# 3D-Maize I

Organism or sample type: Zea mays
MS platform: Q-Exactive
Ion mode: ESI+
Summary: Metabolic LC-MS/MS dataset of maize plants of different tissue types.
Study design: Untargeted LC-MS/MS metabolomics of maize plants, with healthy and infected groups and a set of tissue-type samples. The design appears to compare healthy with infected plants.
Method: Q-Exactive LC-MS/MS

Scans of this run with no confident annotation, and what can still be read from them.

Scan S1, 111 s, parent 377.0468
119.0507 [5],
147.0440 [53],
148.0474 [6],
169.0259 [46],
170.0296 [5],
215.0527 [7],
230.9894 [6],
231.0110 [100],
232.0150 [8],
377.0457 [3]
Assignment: Tentatively O=C(O)CC(O)(C(=O)O)C(OC(=O)C=Cc1ccc(O)cc1)C(=O)O (C15H14O10, [M+Na]+). Estimated probability 0.61.
Ranked candidates for C15H14O10 [M+Na]+: O=C(O)CC(O)(C(=O)O)C(OC(=O)C=Cc1ccc(O)cc1)C(=O)O (0.61); something else (0.39)
Peaks: 147.0440 C9H7O2+; 169.0259 C9H6NaO2+; 231.0110 C6H8NaO8+ (loss of C9H6O2); 377.0457 C15H14NaO10+ (precursor)

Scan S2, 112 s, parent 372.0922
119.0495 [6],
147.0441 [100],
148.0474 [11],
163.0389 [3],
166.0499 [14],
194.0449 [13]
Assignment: Tentative composition C15H18NO10+. Estimated probability 0.52.
Ranked candidates for C15H14O10 [M+NH4]+: O=C(O)CC(O)(C(=O)O)C(OC(=O)C=Cc1ccc(O)cc1)C(=O)O (0.30); something else (0.70)
Peaks: 119.0495 C8H7O+; 147.0441 C9H7O2+; 166.0499 C8H8NO3+; 194.0449 C9H8NO4+ (loss of C6H10O6)

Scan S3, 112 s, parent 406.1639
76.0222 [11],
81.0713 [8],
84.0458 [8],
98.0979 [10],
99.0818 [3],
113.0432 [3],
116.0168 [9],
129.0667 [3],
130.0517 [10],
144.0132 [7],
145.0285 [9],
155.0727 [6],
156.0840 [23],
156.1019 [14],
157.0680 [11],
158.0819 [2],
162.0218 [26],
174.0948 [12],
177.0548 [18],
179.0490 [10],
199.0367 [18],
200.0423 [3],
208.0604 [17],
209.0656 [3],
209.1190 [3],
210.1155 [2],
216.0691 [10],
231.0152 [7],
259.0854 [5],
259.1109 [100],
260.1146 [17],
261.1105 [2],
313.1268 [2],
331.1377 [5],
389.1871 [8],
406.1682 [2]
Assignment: C16H28N3O7S+; most likely C16H27N3O7S as [M+H]+. No structure assigned. Likely class: Carboxylic acids and derivatives. Estimated probability 0.90.
Ranked candidates for C16H27N3O7S [M+H]+: CCCC(CC=O)SCC(NC(=O)CCC(N)C(=O)O)C(=O)NCC(=O)O (0.37); something else (0.63)
Peaks: 76.0222 C2H6NS+; 116.0168 C4H6NOS+; 145.0285 C9H5O2+; 156.0840 C8H14NS+; 156.1019 C8H14NO2+; 157.0680 C8H13OS+; 174.0948 C8H16NOS+; 177.0548 C10H9O3+; 208.0604 C10H10NO4+ (loss of C6H18N2O3S); 216.0691 C9H14NO3S+ (loss of C7H14N2O4); 259.0854 C8H19O7S+ (loss of C8H9N3); 259.1109 C11H19N2O3S+ (loss of C5H9NO4); 406.1682 C16H28N3O7S+ (precursor)

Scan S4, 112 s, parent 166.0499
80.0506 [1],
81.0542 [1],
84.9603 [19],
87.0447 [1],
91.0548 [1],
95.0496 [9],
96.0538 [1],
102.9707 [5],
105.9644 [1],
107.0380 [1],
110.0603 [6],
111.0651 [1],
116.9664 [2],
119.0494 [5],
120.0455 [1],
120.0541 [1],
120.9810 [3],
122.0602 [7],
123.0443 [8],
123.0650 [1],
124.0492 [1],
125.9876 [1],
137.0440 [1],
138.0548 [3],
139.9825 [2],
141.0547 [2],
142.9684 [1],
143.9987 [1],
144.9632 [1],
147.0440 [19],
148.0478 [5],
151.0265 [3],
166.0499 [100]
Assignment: The ion is C8H8NO3+. Possibly formed in the source.

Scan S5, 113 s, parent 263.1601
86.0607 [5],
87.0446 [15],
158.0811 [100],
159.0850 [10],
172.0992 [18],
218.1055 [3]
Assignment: Tentative composition C11H23N2O5+. Estimated probability 0.80.
Ranked candidates: NCCOCCOCCNC(=O)CCCC(=O)O as [M+H]+ (0.06); 2-(butanoylamino)-5-ethoxy-5-oxopentanoic acid, CCCC(=O)NC(CCC(=O)OCC)C(=O)O as [M+NH4]+ (0.06); something else (0.88)
Peaks: 86.0607 C4H8NO+ (loss of C7H15NO4); 87.0446 C4H7O2+ (loss of C7H16N2O3); 158.0811 C7H12NO3+ (loss of C4H11NO2); 172.0992 C11H12N2+•

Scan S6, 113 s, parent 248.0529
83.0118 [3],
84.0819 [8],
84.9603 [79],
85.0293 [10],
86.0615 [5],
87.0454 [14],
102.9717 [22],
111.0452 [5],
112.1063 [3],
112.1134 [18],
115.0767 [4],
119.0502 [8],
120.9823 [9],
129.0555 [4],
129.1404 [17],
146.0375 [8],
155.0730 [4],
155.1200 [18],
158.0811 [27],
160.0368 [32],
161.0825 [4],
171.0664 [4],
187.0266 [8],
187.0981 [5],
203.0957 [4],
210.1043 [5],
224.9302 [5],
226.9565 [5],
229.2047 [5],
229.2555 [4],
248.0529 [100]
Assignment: The ion is C10H11NNaO5+. This ion alone may not settle the call. Much of the strong signal is not assigned to this ion.

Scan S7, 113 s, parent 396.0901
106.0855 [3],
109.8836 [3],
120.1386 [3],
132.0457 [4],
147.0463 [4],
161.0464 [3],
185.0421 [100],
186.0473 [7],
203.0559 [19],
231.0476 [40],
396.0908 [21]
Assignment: Likely DIMBOA + O-Hex, COc1ccc2c(c1)OC(OC1OC(CO)C(O)C(O)C1O)C(=O)N2O or a close isomer (C15H19NO10, [M+Na]+). Estimated probability 0.84.
Ranked candidates for C15H19NO10 [M+Na]+: DIMBOA + O-Hex, COc1ccc2c(c1)OC(OC1OC(CO)C(O)C(O)C1O)C(=O)N2O (0.84); something else (0.16)
Peaks: 132.0457 C8H6NO+; 185.0421 C6H10NaO5+; 203.0559 C8H11O6+ (loss of C7H8NNaO4); 231.0476 C7H12NaO7+ (loss of C8H7NO3); 396.0908 C15H19NNaO10+ (precursor)

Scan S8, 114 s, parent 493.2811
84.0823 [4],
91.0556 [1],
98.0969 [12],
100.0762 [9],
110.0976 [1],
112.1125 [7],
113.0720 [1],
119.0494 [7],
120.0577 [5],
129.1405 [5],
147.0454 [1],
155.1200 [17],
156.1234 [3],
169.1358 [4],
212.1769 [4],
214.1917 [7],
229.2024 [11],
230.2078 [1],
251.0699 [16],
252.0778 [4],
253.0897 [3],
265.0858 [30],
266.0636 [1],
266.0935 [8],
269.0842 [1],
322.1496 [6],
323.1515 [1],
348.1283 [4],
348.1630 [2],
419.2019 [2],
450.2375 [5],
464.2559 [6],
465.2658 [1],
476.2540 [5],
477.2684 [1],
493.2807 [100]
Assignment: Tentatively O=C1C2c3cc(ccc3OC2c2ccc(O)cc2)C2CC(O)=NCCCN1CCCCNCCCN2 or a related isomer (C28H36N4O4, [M+H]+). Estimated probability 0.51.
Ranked candidates for C28H36N4O4 [M+H]+: O=C1C2c3cc(ccc3OC2c2ccc(O)cc2)C2CC(O)=NCCCN1CCCCNCCCN2 (0.35); O=C1CC2NCCCNCCCCN(CCCN1)C(=O)C=Cc1ccc(O)c(c1)Oc1ccc2cc1 (0.12); O=C1CC2NCCCNCCCCN(CCCN1)C(=O)C1c3c(cccc32)OC1c1ccc(O)cc1 (0.11); O=C1CC2NCCCCNCCCN(CCCN1)C(=O)C1c3cc2ccc3OC1c1ccc(O)cc1 (0.06); something else (0.36)
Peaks: 98.0969 C6H12N+; 100.0762 C5H10NO+; 110.0976 C7H12N+; 112.1125 C7H14N+; 113.0720 C5H9N2O+; 119.0494 C8H7O+; 120.0577 C8H8O+•; 147.0454 C9H7O2+; 212.1769 C11H22N3O+; 214.1917 C11H24N3O+; 229.2024 C11H25N4O+; 252.0778 C14H10N3O2+; 266.0935 C15H12N3O2+; 464.2559 C27H34N3O4+ (loss of CH3N); 476.2540 C28H34N3O4+ (loss of NH3); 493.2807 C28H37N4O4+ (precursor)
